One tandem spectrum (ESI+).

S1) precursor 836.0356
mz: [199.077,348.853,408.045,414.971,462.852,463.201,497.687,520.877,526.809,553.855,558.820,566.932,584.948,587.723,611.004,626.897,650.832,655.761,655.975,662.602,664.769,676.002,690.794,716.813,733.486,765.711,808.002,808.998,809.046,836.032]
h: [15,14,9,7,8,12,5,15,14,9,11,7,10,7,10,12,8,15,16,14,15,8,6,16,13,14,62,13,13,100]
Losses from the precursor: C2H4 to 808.002, C6H12O6 to 655.975. It comes off at 1.1 min.

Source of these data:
Acquired on: maXis
Run details: run type: blank; method: C18 reversed phase, ESI, maXis Q-TOF
Title: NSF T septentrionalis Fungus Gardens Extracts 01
